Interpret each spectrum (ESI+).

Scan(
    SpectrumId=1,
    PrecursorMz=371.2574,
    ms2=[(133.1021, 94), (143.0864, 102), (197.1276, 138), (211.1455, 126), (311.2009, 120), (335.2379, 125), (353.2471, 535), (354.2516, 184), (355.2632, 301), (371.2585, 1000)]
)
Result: The ion is C24H35O3+. tR 242 s.

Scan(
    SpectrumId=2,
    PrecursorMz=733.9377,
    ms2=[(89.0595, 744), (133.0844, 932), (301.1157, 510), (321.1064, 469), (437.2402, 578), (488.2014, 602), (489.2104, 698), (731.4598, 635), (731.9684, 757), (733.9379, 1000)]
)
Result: Fragments with one fitting formula: 89.0595 C4H9O2+. Formula: undetermined. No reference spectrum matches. tR 233 s.

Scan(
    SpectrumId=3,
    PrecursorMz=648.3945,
    ms2=[(89.0592, 836, "C4H9O2+"), (133.0853, 1000, "C6H13O3+"), (146.0933, 202), (177.1095, 601), (193.0459, 265), (199.1260, 226), (221.1400, 212, "C13H19NO2+•"), (243.1558, 256, "C13H23O4+"), (265.1638, 265, "C12H25O6+"), (645.8907, 197)]
)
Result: Best ion formula, uncertain: C32H58NO12+. tR 229 s.

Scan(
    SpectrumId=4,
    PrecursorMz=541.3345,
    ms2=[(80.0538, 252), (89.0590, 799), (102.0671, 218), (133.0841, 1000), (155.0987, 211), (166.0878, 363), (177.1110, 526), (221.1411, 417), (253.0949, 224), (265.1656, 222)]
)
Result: Fragments with one fitting formula: 89.0590 C4H9O2+. Formula: undetermined. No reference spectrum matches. tR 238 s.

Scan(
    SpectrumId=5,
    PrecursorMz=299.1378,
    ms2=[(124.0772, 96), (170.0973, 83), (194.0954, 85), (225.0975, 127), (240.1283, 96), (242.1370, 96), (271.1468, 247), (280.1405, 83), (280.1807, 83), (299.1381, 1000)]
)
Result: Best ion formula, uncertain: C17H19N2O3+. A better scan would help confirm this. tR 239 s.

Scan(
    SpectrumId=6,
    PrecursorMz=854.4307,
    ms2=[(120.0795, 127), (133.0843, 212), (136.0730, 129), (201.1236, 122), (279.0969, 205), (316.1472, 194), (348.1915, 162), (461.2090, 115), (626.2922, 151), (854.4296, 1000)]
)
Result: Fragments with one fitting formula: 120.0795 C8H10N+. Formula: undetermined. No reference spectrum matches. tR 235 s.

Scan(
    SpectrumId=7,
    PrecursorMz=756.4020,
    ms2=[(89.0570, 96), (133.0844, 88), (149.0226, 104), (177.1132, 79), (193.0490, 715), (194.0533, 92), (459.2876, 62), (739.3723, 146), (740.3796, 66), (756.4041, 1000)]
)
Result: Precursor loses NH3 to 739.3723. Formula candidates: C40H58N3O11+ (86% of fragment height). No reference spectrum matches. tR 232 s.

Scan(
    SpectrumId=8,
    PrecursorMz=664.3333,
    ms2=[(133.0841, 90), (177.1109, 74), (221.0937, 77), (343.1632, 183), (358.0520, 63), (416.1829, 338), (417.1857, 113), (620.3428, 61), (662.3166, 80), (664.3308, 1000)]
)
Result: Precursor loses CO2 to 620.3428. Formula: undetermined. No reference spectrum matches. tR 234 s.

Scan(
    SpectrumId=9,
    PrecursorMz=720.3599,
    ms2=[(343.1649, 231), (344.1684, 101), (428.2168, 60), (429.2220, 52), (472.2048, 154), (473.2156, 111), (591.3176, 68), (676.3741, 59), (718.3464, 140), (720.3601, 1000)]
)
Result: Precursor loses C5H7NO3 to 591.3176. Formula: undetermined. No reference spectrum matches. tR 233 s.

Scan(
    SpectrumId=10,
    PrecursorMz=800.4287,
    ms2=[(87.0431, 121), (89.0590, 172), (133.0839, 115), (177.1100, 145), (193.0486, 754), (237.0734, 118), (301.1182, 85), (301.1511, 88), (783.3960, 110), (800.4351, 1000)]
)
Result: Precursor loses NH3 to 783.3960. Fragments with one fitting formula: 89.0590 C4H9O2+, 87.0431 C4H7O2+. Formula: undetermined. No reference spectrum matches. tR 235 s.

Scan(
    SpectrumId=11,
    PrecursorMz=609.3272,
    ms2=[(133.0850, 194), (180.1007, 903, "C10H14NO2+"), (301.1537, 199, "C17H21N2O3+"), (303.1700, 1000), (304.1723, 190), (358.1763, 258), (359.1804, 222), (606.3289, 415), (607.3210, 302), (609.3353, 333)]
)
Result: Best ion formula, uncertain: C33H45N4O7+. Class: Tetrapyrroles and derivatives. tR 242 s.

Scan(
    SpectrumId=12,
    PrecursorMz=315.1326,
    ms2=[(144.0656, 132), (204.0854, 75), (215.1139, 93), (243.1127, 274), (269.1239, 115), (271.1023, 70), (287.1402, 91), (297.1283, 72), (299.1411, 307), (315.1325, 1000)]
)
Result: Best ion formula, uncertain: C17H19N2O4+. A better scan would help confirm this. tR 240 s.

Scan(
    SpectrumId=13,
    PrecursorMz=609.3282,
    ms2=[(89.0597, 212), (133.0856, 221), (180.1005, 867, "C10H14NO2+"), (303.1691, 1000, "C17H23N2O3+"), (304.1726, 219), (358.1759, 152), (484.2454, 145, "C31H34NO4+"), (606.3260, 167), (607.3212, 147), (609.3290, 350, "C33H45N4O7+ precursor")]
)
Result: C33H45N4O7+; most likely C33H44N4O7 as [M+H]+. No structure assigned. Class: Tetrapyrroles and derivatives. tR 243 s.
Possible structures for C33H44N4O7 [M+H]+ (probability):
CCC1=C(C)C(Cc2[nH]c(Cc3[nH]c(CC4NC(=O)C(C)=C4CCO)c(C)c3CCC(=O)O)c(CCC(=O)O)c2C)NC1=O: 30%
CC=C1C(=O)NC(Cc2[nH]c(Cc3[nH]c(=CC4NC(=O)C(C)C4CC)c(=CO)c3CCC(=O)O)c(CCC(=O)O)c2C)C1C: 4%
CCC1C(=O)NC(Cc2[nH]c(Cc3[nH]c(C=C4NC(=O)C(C)C4CC)c(C)c3CCC(=O)O)c(CCC(=O)O)c2C)C1=CO: 4%
not listed: 62%

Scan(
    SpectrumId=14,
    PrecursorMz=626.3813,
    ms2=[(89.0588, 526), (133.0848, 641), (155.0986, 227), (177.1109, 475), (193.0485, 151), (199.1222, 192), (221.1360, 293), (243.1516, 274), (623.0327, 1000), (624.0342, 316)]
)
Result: Fragments with one fitting formula: 89.0588 C4H9O2+. Formula: undetermined. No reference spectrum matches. tR 227 s.

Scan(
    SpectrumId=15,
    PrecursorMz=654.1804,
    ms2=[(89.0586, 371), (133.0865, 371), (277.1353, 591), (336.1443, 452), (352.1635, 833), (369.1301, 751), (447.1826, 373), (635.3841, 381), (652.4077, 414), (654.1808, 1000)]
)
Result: Fragments with one fitting formula: 89.0586 C4H9O2+. Formula: undetermined. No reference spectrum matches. tR 240 s.

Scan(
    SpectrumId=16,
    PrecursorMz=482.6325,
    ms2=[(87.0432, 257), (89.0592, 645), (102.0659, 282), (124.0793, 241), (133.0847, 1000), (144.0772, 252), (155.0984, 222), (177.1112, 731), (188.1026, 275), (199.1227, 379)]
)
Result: Fragments with one fitting formula: 89.0592 C4H9O2+, 87.0432 C4H7O2+. Formula: undetermined. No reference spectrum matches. tR 232 s.

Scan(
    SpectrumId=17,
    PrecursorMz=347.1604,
    ms2=[(148.0751, 267, "C9H10NO+"), (174.0884, 377), (191.0811, 875, "C10H11N2O2+"), (212.0887, 250, "C10H14NO4+"), (215.1138, 314), (216.1025, 429), (226.1080, 255, "C14H14N2O+•"), (231.1165, 269), (329.1509, 365), (347.1599, 1000, "C18H23N2O5+ precursor")]
)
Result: Best ion formula, uncertain: C18H23N2O5+. tR 235 s.
Possible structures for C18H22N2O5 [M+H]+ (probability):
CCOC(=O)n1cc(CCNC(C)=O)c2cc(OC)c(C(C)=O)cc21: 21%
not listed: 79%

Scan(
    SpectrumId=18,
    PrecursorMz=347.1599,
    ms2=[(115.0359, 263), (124.0759, 245, "C7H10NO+"), (136.0764, 249), (174.0909, 381, "C11H12NO+"), (190.0883, 362), (231.1126, 332, "C13H15N2O2+"), (233.1272, 275, "C13H17N2O2+"), (315.1318, 253, "C17H19N2O4+ loss of CH4O"), (329.1465, 496, "C18H21N2O4+ loss of H2O"), (347.1601, 1000, "C18H23N2O5+ precursor")]
)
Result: C18H23N2O5+; most likely C18H22N2O5 as [M+H]+. No structure assigned. tR 244 s.

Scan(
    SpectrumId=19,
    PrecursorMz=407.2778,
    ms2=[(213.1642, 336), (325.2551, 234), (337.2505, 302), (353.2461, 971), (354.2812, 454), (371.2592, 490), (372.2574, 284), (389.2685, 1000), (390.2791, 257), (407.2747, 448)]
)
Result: The ion is C24H39O5+. tR 242 s.

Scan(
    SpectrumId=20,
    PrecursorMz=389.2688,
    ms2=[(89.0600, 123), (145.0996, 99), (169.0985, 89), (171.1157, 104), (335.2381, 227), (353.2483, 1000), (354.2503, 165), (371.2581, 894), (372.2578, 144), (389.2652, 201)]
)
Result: The ion is C24H37O4+. tR 242 s.

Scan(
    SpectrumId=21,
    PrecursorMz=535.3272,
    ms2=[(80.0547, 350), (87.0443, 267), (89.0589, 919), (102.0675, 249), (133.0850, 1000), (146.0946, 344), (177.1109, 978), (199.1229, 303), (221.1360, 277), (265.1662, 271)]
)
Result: Fragments with one fitting formula: 89.0589 C4H9O2+, 87.0443 C4H7O2+. Formula: undetermined. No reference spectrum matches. tR 238 s.

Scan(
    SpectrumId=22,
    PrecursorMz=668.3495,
    ms2=[(89.0591, 299, "C4H9O2+"), (133.0852, 412, "C6H13O3+"), (149.0224, 179, "C8H5O3+"), (177.1128, 168, "C11H15NO+•"), (193.0495, 1000, "C10H9O4+"), (651.3257, 146), (656.9119, 112), (665.4199, 117), (665.9272, 190), (668.3482, 477, "C30H54NO15+ precursor")]
)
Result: C30H54NO15+; most likely C30H50O15 as [M+NH4]+. No structure assigned. tR 228 s.
Possible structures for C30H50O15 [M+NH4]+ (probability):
O=C(O)c1ccccc1C(=O)OCCOCCOCCOCCOCCOCCOCCOCCOCCOCCOCCO (in silico): 13%
O=C(OCCOCCOCCOCCOCCO)c1ccccc1C(=O)OCCOCCOCCOCCOCCOCCO (in silico): 3%
not listed: 84%

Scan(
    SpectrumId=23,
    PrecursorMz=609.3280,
    ms2=[(133.0850, 202), (177.1115, 141), (180.1013, 1000, "C10H14NO2+"), (181.1046, 162), (303.1700, 792), (304.1720, 140), (358.1745, 292, "C19H24N3O4+"), (606.3299, 263), (607.3186, 164), (609.3310, 322, "C33H45N4O7+ precursor")]
)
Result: Best ion formula, uncertain: C33H45N4O7+. tR 243 s.

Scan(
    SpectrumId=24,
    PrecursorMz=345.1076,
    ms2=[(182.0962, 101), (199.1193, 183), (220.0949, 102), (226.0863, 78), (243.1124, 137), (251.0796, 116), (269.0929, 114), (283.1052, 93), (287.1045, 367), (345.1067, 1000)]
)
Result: Formula: undetermined. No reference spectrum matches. tR 229 s.

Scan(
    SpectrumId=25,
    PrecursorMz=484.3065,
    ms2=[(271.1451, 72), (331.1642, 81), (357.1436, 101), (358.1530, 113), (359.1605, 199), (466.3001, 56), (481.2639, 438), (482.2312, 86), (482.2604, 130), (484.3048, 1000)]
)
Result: Best ion formula, uncertain: C29H42NO5+. A better scan would help confirm this. tR 243 s.

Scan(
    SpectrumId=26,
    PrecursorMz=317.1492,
    ms2=[(144.0647, 110, "C6H10NO3+"), (210.0905, 145, "C14H12NO+"), (212.0947, 107, "C13H12N2O+•"), (227.1179, 141, "C14H15N2O+ loss of C3H6O3"), (272.1137, 129, "C15H16N2O3+•"), (285.1195, 97, "C16H17N2O3+ loss of CH4O"), (287.1345, 103), (299.1361, 1000, "C17H19N2O3+ loss of H2O"), (300.1415, 328), (315.1362, 244)]
)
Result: C17H21N2O4+; most likely C17H20N2O4 as [M+H]+. No structure assigned. tR 238 s.

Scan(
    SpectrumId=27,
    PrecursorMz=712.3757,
    ms2=[(89.0585, 343, "C4H9O2+"), (133.0851, 294, "C6H13O3+"), (149.0211, 172, "C8H5O3+"), (177.1112, 231, "C8H17O4+"), (193.0484, 1000, "C10H9O4+"), (194.0507, 112), (695.3520, 189), (709.4536, 230), (709.9524, 183), (712.3748, 844, "C32H58NO16+ precursor")]
)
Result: C32H58NO16+; most likely C32H54O16 as [M+NH4]+. No structure assigned. tR 230 s.
Possible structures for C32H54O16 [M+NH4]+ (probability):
O=C(O)c1ccccc1C(=O)OCCOCCOCCOCCOCCOCCOCCOCCOCCOCCOCCOCCO (in silico): 14%
O=C(OCCOCCOCCOCCOCCOCCO)c1ccccc1C(=O)OCCOCCOCCOCCOCCOCCO (in silico): 3%
not listed: 83%

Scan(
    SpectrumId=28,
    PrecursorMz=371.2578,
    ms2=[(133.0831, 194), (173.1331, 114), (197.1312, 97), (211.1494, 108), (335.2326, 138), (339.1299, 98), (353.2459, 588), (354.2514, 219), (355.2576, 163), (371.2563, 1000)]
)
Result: The ion is C24H35O3+. tR 242 s.

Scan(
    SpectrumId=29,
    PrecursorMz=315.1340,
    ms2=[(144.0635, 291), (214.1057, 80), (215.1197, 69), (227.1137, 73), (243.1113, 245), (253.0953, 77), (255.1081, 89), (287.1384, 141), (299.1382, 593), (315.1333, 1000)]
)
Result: C17H19N2O4+; most likely C17H18N2O4 as [M+H]+. No structure assigned. tR 239 s.

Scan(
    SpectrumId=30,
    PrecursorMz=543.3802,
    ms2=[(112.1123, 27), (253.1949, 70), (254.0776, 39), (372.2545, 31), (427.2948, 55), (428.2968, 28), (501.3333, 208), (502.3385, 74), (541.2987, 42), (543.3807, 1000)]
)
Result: Precursor loses C3H6 to 501.3333. Fragments with one fitting formula: 112.1123 C7H14N+. Formula candidates: C29H55N2O5S+ (71% of fragment height). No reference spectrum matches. tR 232 s.

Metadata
Organism or sample type: Homo sapiens
Mass spectrometer: maXis impact HD
Sample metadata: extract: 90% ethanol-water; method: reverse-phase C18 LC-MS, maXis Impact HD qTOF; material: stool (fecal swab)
Project: American Gut Phase 1 - Metabolomics
